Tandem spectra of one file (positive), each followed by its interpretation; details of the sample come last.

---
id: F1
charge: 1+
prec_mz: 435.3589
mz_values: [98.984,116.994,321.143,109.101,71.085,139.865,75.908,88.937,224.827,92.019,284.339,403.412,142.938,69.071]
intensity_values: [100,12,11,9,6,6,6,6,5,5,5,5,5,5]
ion: ["H4O4P+",null,null,"C8H13+","C5H11+",null,null,null,null,null,null,null,null,"C5H9+"]
Interpretation: Tentatively Tris(2-ethylhexyl)phosphate, CCCCC(CC)COP(=O)(OCC(CC)CCCC)OCC(CC)CCCC or a related isomer (C24H51O4P, [M+H]+). Likely class: Organic phosphoric acids and derivatives. Retention 12.0 min.
Candidates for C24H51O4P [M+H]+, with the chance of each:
Tris(2-ethylhexyl)phosphate, CCCCC(CC)COP(=O)(OCC(CC)CCCC)OCC(CC)CCCC (0.39)
something else (0.61)

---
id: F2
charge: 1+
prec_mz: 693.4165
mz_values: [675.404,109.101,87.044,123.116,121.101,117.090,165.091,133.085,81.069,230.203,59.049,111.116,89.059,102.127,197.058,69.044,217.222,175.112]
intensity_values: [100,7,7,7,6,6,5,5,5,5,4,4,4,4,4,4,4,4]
ion: ["C36H60NaO10+ (H2O lost)","C8H13+","C4H7O2+","C9H15+","C9H13+","C6H13O2+","C10H13O2+","C6H13O3+","C6H9+",null,"C3H7O+","C8H15+","C4H9O2+",null,null,null,null,null]
Interpretation: Tentative composition C36H62NaO11+. Retention 11.1 min.

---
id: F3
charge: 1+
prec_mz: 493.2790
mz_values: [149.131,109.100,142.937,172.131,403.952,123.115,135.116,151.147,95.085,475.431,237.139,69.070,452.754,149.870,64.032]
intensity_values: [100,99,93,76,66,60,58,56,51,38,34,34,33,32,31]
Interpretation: Tentative composition C27H41O8+. A better scan would help confirm this. Retention 11.6 min.

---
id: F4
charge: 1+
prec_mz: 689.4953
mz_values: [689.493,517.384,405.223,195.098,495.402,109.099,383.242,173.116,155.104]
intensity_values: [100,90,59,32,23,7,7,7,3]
ion: ["C39H70NaO8+ precursor","C30H54NaO5+","C21H34NaO6+","C9H16NaO3+","C30H55O5+",null,"C21H35O6+","C9H17O3+",null]
Interpretation: Tentative composition C39H70NaO8+. Retention 12.3 min.

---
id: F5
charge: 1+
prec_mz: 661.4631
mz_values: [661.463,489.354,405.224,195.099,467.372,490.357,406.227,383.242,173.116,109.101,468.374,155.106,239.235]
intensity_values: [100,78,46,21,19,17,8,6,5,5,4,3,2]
ion: ["C37H66NaO8+ precursor","C28H50NaO5+","C21H34NaO6+","C9H16NaO3+","C28H51O5+",null,null,"C21H35O6+","C9H17O3+","C8H13+",null,null,null]
Interpretation: Tentative composition C37H66NaO8+. Retention 11.7 min.

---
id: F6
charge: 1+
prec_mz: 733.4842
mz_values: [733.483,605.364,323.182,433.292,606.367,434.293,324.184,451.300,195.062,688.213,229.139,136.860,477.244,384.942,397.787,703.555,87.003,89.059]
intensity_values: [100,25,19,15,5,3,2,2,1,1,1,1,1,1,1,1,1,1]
ion: ["C40H70NaO10+ precursor","C32H54NaO9+","C16H28NaO5+","C24H42NaO5+",null,null,null,null,"C8H12NaO4+",null,null,null,null,null,null,null,null,null]
Interpretation: C40H70NaO10+; most likely C40H70O10 as [M+Na]+. No structure assigned. Retention 11.2 min.

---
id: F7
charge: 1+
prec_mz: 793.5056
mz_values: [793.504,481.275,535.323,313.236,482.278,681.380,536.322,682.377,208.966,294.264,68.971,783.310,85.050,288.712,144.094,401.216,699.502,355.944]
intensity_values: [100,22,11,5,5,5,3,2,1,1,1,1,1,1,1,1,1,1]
ion: ["C42H74NaO12+ precursor","C24H42NaO8+","C28H48NaO8+","C18H33O4+",null,"C34H58NaO12+",null,null,null,null,null,null,null,null,null,null,null,null]
Interpretation: Tentative composition C42H74NaO12+. Retention 11.4 min.
Candidates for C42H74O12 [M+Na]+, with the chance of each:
CCCCC(CC)COC(=O)CCCCC(=O)OCC(C)COC(=O)CCCCC(=O)OCC(C)COC(=O)CCCCC(=O)OCC(CC)CCCC (in silico) (0.11)
something else (0.89)

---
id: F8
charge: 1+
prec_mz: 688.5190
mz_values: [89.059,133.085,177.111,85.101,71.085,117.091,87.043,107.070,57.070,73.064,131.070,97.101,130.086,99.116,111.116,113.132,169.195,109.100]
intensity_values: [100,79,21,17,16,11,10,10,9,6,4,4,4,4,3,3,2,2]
ion: ["C4H9O2+","C6H13O3+","C8H17O4+","C6H13+","C5H11+","C6H13O2+","C4H7O2+","C4H11O3+","C4H9+","C4H9O+","C6H11O3+",null,null,null,null,null,null,null]
Interpretation: Tentatively CCCCCCCCCCCCOCCOCCOCCOCCOCCOCCOCCOCCOCCOCCOCCO or a related isomer (C34H70O12, [M+NH4]+). Likely class: Organooxygen compounds. Retention 11.1 min.
Candidates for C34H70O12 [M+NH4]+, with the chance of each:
CCCCCCCCCCCCOCCOCCOCCOCCOCCOCCOCCOCCOCCOCCOCCO (0.56)
something else (0.44)

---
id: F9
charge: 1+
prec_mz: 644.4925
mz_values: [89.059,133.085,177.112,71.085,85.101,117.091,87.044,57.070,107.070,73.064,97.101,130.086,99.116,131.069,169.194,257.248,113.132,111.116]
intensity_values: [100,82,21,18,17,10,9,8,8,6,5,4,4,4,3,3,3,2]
ion: ["C4H9O2+","C6H13O3+","C8H17O4+","C5H11+","C6H13+","C6H13O2+","C4H7O2+","C4H9+","C4H11O3+","C4H9O+","C7H13+",null,null,null,null,null,null,null]
Interpretation: Tentatively CCCCCCCCCCCCOCCOCCOCCOCCOCCOCCOCCOCCOCCOCCO or a related isomer (C32H66O11, [M+NH4]+). Likely class: Organooxygen compounds. Retention 11.1 min.
Candidates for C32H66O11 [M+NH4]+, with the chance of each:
CCCCCCCCCCCCOCCOCCOCCOCCOCCOCCOCCOCCOCCOCCO (0.53)
something else (0.47)

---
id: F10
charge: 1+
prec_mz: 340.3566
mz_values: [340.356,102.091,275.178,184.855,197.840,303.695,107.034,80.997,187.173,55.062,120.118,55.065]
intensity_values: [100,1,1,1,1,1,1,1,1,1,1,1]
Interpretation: Tentative composition C22H46NO+. A better scan would help confirm this. Retention 12.3 min.

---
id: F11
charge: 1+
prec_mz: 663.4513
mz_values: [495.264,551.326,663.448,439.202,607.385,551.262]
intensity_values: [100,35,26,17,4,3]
ion: ["C30H40O4P+","C34H48O4P+","C42H64O4P+ precursor","C26H32O4P+",null,null]
Interpretation: Likely Tris(2,4-di-tert-butylphenyl)phosphate, CC(C)(C)c1ccc(OP(=O)(Oc2ccc(C(C)(C)C)cc2C(C)(C)C)Oc2ccc(C(C)(C)C)cc2C(C)(C)C)c(C(C)(C)C)c1 (C42H63O4P, [M+H]+). Likely class: Organic phosphoric acids and derivatives. Retention 11.1 min.
Candidates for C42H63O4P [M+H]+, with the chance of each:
Tris(2,4-di-tert-butylphenyl)phosphate, CC(C)(C)c1ccc(OP(=O)(Oc2ccc(C(C)(C)C)cc2C(C)(C)C)Oc2ccc(C(C)(C)C)cc2C(C)(C)C)c(C(C)(C)C)c1 (0.79)
tris(3,5-ditert-butylphenyl) phosphate, CC(C)(C)c1cc(OP(=O)(Oc2cc(C(C)(C)C)cc(C(C)(C)C)c2)Oc2cc(C(C)(C)C)cc(C(C)(C)C)c2)cc(C(C)(C)C)c1 (0.04)
something else (0.17)

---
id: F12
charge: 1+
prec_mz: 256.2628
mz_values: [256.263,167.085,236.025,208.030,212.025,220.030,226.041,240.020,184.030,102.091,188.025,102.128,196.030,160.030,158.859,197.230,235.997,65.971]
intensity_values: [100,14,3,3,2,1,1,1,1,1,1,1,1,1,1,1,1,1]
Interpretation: Tentative composition C16H34NO+. Possibly formed in the source. Retention 11.2 min.

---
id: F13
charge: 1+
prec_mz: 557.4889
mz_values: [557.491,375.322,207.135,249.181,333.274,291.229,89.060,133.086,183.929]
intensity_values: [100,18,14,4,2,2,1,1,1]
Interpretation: Formula candidates: C35H66NaO3+, score 0.09. Retention 11.8 min.

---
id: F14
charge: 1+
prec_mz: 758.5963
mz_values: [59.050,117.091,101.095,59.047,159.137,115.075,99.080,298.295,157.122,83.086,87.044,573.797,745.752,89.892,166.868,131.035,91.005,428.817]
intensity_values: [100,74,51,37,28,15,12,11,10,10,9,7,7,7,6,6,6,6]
ion: ["C3H7O+","C6H13O2+","C6H13O+",null,"C9H19O2+","C6H11O2+","C6H11O+",null,"C9H17O2+","C6H11+","C4H7O2+",null,null,null,null,null,null,null]
Interpretation: C39H84NO12+; most likely C39H80O12 as [M+NH4]+. No structure assigned. Likely class: Organooxygen compounds. A better scan would help confirm this. Retention 11.1 min.
Candidates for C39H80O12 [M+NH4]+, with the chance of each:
CCCCCCCCCCCCOCC(C)OCC(C)OCC(C)OCC(C)OCC(C)OCCOCCOCCOCCOCCOCCO (0.39)
something else (0.61)

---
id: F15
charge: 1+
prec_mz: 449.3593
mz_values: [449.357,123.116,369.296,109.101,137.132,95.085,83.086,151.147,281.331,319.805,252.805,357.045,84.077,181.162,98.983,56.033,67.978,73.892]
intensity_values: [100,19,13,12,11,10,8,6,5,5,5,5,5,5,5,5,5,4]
ion: ["C26H50NaO4+ precursor","C9H15+","C20H42NaO4+ (C6H8 lost)","C8H13+","C10H17+","C7H11+","C6H11+","C11H19+",null,null,null,null,null,null,null,null,null,null]
Interpretation: C26H50NaO4+; most likely C26H50O4 as [M+Na]+. No structure assigned. Likely class: Fatty Acyls. Another ion of the same compound would help confirm this. Retention 12.1 min.

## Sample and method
Source given for the study: environmental samples
MS platform: LTQ Orbitrap Elite
Study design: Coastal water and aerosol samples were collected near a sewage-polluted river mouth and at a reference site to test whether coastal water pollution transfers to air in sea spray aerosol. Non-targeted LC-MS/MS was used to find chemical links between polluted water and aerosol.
This injection: material: sea spray aerosol on filter
Title: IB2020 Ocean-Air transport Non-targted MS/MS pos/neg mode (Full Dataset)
